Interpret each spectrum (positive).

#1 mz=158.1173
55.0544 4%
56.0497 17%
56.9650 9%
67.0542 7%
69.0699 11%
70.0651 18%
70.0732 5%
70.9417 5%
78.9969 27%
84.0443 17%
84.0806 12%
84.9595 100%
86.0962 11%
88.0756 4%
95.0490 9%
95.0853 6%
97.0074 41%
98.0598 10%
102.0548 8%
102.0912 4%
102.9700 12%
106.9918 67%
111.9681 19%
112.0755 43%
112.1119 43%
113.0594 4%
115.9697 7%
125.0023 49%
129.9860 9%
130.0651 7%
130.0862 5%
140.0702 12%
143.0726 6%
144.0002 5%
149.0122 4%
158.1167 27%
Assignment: Ion formula C8H16NO2+; adduct and structure open. Some main peaks are unassigned, so the spectrum may be mixed. Retention time: 0.3 min.

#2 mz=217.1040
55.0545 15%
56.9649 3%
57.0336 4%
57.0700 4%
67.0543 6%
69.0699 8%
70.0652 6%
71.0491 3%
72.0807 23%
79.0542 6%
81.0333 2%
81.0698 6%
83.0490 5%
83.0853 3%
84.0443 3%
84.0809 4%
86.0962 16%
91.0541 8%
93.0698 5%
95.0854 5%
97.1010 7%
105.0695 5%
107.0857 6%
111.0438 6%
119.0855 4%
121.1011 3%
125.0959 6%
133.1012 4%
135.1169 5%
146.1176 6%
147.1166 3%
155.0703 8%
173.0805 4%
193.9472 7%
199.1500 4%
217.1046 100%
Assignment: By mass alone: 173.0805 C8H13O4+, 133.1012 C10H13+, 119.0855 C9H11+, 107.0857 C8H11+, 105.0695 C8H9+, 93.0698 C7H9+, 91.0541 C7H7+, 86.0962 C5H12N+, 84.0443 C4H6NO+, 81.0698 C6H9+, 79.0542 C6H7+, 72.0807 C4H10N+, 67.0543 C5H7+, 57.0700 C4H9+, 55.0545 C4H7+. Possible markers: 91.0541 (benzyl or tropylium), 86.0962 (leucine or isoleucine immonium). Retention time: 0.7 min.

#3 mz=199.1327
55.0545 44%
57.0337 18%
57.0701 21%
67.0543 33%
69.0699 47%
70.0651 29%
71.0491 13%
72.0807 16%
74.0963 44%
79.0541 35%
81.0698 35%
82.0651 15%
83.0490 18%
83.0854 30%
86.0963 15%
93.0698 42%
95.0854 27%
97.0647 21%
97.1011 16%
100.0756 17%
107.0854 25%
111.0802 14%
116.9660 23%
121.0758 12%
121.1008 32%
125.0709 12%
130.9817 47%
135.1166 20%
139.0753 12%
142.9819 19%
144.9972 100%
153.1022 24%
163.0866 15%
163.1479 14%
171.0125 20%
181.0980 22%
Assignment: Precursor loses CH2O2 + H2O to 135.1166. By mass alone: 153.1022 C8H13N2O+, 139.0753 C8H11O2+, 135.1166 C10H15+, 125.0709 C6H9N2O+, 121.1008 C9H13+, 111.0802 C7H11O+, 107.0854 C8H11+, 97.1011 C7H13+, 97.0647 C6H9O+, 95.0854 C7H11+, 93.0698 C7H9+, 83.0854 C6H11+, 83.0490 C5H7O+, 81.0698 C6H9+, 79.0541 C6H7+, 74.0963 C4H12N+, 71.0491 C4H7O+, 69.0699 C5H9+, 67.0543 C5H7+, 57.0701 C4H9+, 57.0337 C3H5O+, 55.0545 C4H7+. Retention time: 0.4 min.

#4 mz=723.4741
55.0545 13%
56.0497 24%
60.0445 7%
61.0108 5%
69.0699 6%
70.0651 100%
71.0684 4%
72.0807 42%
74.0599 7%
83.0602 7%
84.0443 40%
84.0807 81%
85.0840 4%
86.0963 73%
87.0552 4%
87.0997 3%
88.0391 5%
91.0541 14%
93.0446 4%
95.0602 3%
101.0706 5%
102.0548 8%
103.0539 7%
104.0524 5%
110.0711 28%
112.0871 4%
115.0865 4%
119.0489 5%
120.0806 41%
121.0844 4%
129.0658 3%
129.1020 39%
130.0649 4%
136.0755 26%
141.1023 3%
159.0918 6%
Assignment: By mass alone: 159.0918 C10H11N2+, 136.0755 C8H10NO+, 129.1020 C6H13N2O+, 120.0806 C8H10N+, 110.0711 C5H8N3+, 103.0539 C8H7+, 102.0548 C4H8NO2+, 101.0706 C4H9N2O+, 91.0541 C7H7+, 88.0391 C3H6NO2+, 86.0963 C5H12N+, 84.0807 C5H10N+, 84.0443 C4H6NO+, 83.0602 C4H7N2+, 74.0599 C3H8NO+, 72.0807 C4H10N+, 70.0651 C4H8N+, 69.0699 C5H9+, 60.0445 C2H6NO+, 56.0497 C3H6N+, 55.0545 C4H7+. Possible markers: 136.0755 (tyrosine immonium), 120.0806 (phenylalanine immonium), 110.0711 (histidine immonium). Candidate ion formulas, none certain: C35H63N8O8+ (98% of fragment height). Retention time: 2.5 min.

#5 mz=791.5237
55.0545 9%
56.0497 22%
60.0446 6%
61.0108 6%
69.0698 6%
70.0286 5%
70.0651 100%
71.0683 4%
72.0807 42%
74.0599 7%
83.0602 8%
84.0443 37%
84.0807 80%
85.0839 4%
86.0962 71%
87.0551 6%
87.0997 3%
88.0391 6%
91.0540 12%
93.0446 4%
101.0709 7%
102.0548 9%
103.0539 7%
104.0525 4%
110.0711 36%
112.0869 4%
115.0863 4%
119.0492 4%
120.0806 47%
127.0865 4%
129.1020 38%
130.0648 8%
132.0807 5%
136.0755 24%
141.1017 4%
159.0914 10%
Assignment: By mass alone: 159.0914 C10H11N2+, 136.0755 C8H10NO+, 130.0648 C9H8N+, 129.1020 C6H13N2O+, 120.0806 C8H10N+, 110.0711 C5H8N3+, 103.0539 C8H7+, 102.0548 C4H8NO2+, 101.0709 C4H9N2O+, 91.0540 C7H7+, 88.0391 C3H6NO2+, 87.0551 C3H7N2O+, 86.0962 C5H12N+, 84.0807 C5H10N+, 84.0443 C4H6NO+, 83.0602 C4H7N2+, 74.0599 C3H8NO+, 72.0807 C4H10N+, 70.0651 C4H8N+, 69.0698 C5H9+, 60.0446 C2H6NO+, 56.0497 C3H6N+, 55.0545 C4H7+. Possible markers: 136.0755 (tyrosine immonium), 120.0806 (phenylalanine immonium), 110.0711 (histidine immonium). Retention time: 2.5 min.

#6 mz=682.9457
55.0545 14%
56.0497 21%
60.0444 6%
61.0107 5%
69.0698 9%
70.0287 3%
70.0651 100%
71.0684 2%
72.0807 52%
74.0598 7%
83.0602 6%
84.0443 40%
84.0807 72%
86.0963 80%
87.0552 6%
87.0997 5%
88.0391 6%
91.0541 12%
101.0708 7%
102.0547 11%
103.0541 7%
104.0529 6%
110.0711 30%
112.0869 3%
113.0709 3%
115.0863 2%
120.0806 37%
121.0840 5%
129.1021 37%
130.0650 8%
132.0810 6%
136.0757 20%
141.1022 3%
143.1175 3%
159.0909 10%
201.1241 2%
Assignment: By mass alone: 159.0909 C10H11N2+, 136.0757 C8H10NO+, 132.0810 C9H10N+, 130.0650 C9H8N+, 129.1021 C6H13N2O+, 120.0806 C8H10N+, 110.0711 C5H8N3+, 103.0541 C8H7+, 102.0547 C4H8NO2+, 101.0708 C4H9N2O+, 91.0541 C7H7+, 88.0391 C3H6NO2+, 87.0552 C3H7N2O+, 86.0963 C5H12N+, 84.0807 C5H10N+, 84.0443 C4H6NO+, 83.0602 C4H7N2+, 74.0598 C3H8NO+, 72.0807 C4H10N+, 70.0651 C4H8N+, 69.0698 C5H9+, 60.0444 C2H6NO+, 56.0497 C3H6N+, 55.0545 C4H7+. Possible markers: 136.0757 (tyrosine immonium), 120.0806 (phenylalanine immonium), 110.0711 (histidine immonium). Retention time: 2.6 min.

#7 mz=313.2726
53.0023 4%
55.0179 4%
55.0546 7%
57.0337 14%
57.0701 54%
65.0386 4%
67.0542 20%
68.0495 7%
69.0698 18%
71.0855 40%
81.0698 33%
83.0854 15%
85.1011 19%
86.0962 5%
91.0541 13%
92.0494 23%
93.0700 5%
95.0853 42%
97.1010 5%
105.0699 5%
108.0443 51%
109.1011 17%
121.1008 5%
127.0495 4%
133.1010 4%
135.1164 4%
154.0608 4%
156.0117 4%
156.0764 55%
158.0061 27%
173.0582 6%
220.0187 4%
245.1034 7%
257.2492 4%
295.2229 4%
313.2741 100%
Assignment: Ion formula C19H37O3+; adduct and structure open. Retention time: 2.5 min.
Peak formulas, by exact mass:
- 313.2741 = C19H37O3+ precursor
- 135.1164 = C10H15+
- 133.1010 = C10H13+
- 121.1008 = C9H13+
- 109.1011 = C8H13+
- 105.0699 = C8H9+
- 97.1010 = C7H13+
- 95.0853 = C7H11+
- 93.0700 = C7H9+
- 91.0541 = C7H7+
- 85.1011 = C6H13+
- 83.0854 = C6H11+
- 81.0698 = C6H9+
- 71.0855 = C5H11+
- 69.0698 = C5H9+
- 67.0542 = C5H7+
- 65.0386 = C5H5+
- 57.0701 = C4H9+
- 57.0337 = C3H5O+
- 55.0546 = C4H7+
- 55.0179 = C3H3O+
- 53.0023 = C3HO+

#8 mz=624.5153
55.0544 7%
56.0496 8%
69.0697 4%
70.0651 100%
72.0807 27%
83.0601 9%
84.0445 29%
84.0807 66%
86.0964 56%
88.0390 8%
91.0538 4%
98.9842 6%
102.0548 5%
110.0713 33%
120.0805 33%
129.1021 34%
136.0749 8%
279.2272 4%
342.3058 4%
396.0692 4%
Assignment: By mass alone: 129.1021 C6H13N2O+, 120.0805 C8H10N+, 110.0713 C5H8N3+, 102.0548 C4H8NO2+, 88.0390 C3H6NO2+, 86.0964 C5H12N+, 84.0807 C5H10N+, 84.0445 C4H6NO+, 83.0601 C4H7N2+, 72.0807 C4H10N+, 70.0651 C4H8N+, 56.0496 C3H6N+, 55.0544 C4H7+. Possible markers: 120.0805 (phenylalanine immonium), 110.0713 (histidine immonium), 86.0964 (leucine or isoleucine immonium). Retention time: 2.6 min.

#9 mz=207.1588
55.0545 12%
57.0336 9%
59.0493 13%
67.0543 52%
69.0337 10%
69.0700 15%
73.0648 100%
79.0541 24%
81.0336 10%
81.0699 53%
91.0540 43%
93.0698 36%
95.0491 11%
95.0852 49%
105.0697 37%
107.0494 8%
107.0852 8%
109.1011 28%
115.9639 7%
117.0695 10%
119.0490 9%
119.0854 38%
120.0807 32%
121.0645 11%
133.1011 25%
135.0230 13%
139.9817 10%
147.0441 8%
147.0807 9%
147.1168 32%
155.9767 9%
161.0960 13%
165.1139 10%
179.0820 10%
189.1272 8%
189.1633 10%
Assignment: Candidate ion formulas, none certain: C10H23O4+ (80% of fragment height). The first would be C10H22O4 as [M+H]+. Under C10H23O4+: peaks explained: 119.0854 C9H11+, 109.1011 C8H13+, 107.0852 C8H11+, 105.0697 C8H9+, 95.0852 C7H11+, 95.0491 C6H7O+, 93.0698 C7H9+, 91.0540 C7H7+, 81.0699 C6H9+, 81.0336 C5H5O+, 79.0541 C6H7+, 73.0648 C4H9O+, 69.0700 C5H9+, 69.0337 C4H5O+, 67.0543 C5H7+, 59.0493 C3H7O+, 57.0336 C3H5O+, 55.0545 C4H7+. Retention time: 2.4 min.

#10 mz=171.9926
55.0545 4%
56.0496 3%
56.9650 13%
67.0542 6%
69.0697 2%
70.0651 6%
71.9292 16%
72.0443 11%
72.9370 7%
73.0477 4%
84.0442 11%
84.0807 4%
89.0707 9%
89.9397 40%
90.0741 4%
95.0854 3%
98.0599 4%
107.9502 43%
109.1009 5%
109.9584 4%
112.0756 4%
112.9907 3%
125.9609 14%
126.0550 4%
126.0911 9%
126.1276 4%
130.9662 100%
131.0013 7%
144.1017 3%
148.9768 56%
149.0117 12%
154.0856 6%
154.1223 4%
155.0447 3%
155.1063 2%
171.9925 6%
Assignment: Unassigned. Retention time: 2.2 min.

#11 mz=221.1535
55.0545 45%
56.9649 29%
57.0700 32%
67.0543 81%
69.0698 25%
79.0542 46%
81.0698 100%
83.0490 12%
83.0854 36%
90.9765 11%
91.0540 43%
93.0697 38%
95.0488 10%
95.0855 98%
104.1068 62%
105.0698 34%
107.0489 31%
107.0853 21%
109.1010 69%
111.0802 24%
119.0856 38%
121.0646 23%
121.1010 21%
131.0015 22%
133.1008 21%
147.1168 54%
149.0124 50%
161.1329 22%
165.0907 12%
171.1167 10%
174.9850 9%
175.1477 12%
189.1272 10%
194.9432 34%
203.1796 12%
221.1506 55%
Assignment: Precursor loses CH4O to 189.1272, CH2O2 to 175.1477, C4H8 to 165.0907, C2H4O2 to 161.1329. By mass alone: 147.1168 C11H15+, 133.1008 C10H13+, 121.1010 C9H13+, 121.0646 C8H9O+, 119.0856 C9H11+, 111.0802 C7H11O+, 109.1010 C8H13+, 107.0853 C8H11+, 107.0489 C7H7O+, 105.0698 C8H9+, 95.0855 C7H11+, 95.0488 C6H7O+, 93.0697 C7H9+, 91.0540 C7H7+, 83.0854 C6H11+, 83.0490 C5H7O+, 81.0698 C6H9+, 79.0542 C6H7+, 69.0698 C5H9+, 67.0543 C5H7+, 57.0700 C4H9+, 55.0545 C4H7+. Possible markers: 91.0540 (benzyl or tropylium). Retention time: 1.6 min.

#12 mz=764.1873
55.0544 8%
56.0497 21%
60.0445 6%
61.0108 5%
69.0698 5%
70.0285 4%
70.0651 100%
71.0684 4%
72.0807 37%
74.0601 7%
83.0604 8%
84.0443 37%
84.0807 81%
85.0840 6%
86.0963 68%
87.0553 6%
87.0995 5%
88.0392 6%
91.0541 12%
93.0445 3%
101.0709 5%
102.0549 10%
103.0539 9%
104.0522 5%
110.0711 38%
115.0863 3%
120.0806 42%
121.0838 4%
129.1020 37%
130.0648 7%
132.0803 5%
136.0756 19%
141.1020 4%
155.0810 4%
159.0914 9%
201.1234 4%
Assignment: By mass alone: 159.0914 C10H11N2+, 136.0756 C8H10NO+, 130.0648 C9H8N+, 129.1020 C6H13N2O+, 120.0806 C8H10N+, 110.0711 C5H8N3+, 103.0539 C8H7+, 102.0549 C4H8NO2+, 101.0709 C4H9N2O+, 91.0541 C7H7+, 88.0392 C3H6NO2+, 87.0553 C3H7N2O+, 86.0963 C5H12N+, 84.0807 C5H10N+, 84.0443 C4H6NO+, 83.0604 C4H7N2+, 74.0601 C3H8NO+, 72.0807 C4H10N+, 70.0651 C4H8N+, 69.0698 C5H9+, 60.0445 C2H6NO+, 56.0497 C3H6N+, 55.0544 C4H7+. Possible markers: 136.0756 (tyrosine immonium), 120.0806 (phenylalanine immonium), 110.0711 (histidine immonium). Retention time: 2.6 min.

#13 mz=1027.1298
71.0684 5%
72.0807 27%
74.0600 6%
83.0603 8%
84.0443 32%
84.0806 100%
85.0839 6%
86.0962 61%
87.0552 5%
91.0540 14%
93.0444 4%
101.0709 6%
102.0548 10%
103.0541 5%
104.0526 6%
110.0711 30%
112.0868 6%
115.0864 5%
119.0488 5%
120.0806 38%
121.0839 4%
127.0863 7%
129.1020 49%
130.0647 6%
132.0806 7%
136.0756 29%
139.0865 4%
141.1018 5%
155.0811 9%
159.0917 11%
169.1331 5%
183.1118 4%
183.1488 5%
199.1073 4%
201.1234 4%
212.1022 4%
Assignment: By mass alone: 159.0917 C10H11N2+, 155.0811 C7H11N2O2+, 136.0756 C8H10NO+, 132.0806 C9H10N+, 130.0647 C9H8N+, 129.1020 C6H13N2O+, 127.0863 C6H11N2O+, 120.0806 C8H10N+, 115.0864 C5H11N2O+, 112.0868 C5H10N3+, 110.0711 C5H8N3+, 103.0541 C8H7+, 102.0548 C4H8NO2+, 101.0709 C4H9N2O+, 91.0540 C7H7+, 86.0962 C5H12N+, 84.0806 C5H10N+, 84.0443 C4H6NO+, 83.0603 C4H7N2+, 74.0600 C3H8NO+, 72.0807 C4H10N+. Possible markers: 136.0756 (tyrosine immonium), 120.0806 (phenylalanine immonium), 110.0711 (histidine immonium). Retention time: 2.4 min.

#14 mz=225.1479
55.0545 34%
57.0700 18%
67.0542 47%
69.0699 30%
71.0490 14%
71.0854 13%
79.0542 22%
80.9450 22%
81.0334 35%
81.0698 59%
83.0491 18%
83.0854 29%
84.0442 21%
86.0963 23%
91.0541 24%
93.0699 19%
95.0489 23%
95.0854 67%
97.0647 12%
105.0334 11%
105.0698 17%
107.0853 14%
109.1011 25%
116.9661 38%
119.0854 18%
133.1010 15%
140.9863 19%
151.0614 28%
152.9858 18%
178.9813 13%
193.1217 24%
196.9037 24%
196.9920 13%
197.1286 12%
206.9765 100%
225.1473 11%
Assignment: Precursor loses CH4O to 193.1217. By mass alone: 133.1010 C10H13+, 119.0854 C9H11+, 109.1011 C8H13+, 107.0853 C8H11+, 105.0698 C8H9+, 97.0647 C6H9O+, 95.0854 C7H11+, 95.0489 C6H7O+, 93.0699 C7H9+, 91.0541 C7H7+, 86.0963 C5H12N+, 83.0854 C6H11+, 83.0491 C5H7O+, 81.0698 C6H9+, 81.0334 C5H5O+, 79.0542 C6H7+, 71.0854 C5H11+, 71.0490 C4H7O+, 69.0699 C5H9+, 67.0542 C5H7+, 57.0700 C4H9+, 55.0545 C4H7+. Possible markers: 91.0541 (benzyl or tropylium), 86.0963 (leucine or isoleucine immonium). Retention time: 0.8 min.

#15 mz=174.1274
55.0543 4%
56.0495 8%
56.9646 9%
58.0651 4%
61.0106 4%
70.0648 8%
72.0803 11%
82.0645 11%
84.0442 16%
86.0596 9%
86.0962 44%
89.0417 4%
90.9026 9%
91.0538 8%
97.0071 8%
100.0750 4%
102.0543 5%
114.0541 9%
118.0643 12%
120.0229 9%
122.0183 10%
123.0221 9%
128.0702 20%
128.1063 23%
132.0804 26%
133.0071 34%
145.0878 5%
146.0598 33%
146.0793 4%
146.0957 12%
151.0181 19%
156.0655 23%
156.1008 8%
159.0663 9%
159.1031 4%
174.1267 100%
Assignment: C12H16N+; most likely C12H15N as [M+H]+. No structure assigned. Retention time: 2.2 min.

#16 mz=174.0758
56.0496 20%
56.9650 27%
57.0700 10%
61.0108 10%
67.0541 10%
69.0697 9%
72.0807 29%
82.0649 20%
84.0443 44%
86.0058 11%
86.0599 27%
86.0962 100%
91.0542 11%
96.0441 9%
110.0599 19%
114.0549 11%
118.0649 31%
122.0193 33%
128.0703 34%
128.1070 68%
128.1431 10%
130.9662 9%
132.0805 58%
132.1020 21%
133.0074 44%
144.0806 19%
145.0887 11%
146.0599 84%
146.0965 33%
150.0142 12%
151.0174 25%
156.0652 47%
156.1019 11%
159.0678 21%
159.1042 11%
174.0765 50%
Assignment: Tentative composition C7H12NO4+. Retention time: 2.4 min.

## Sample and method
MS platform: Q Exactive
Method: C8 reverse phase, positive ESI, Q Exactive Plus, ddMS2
Run type: blank
Project: Mice GIMap Stomach Positive
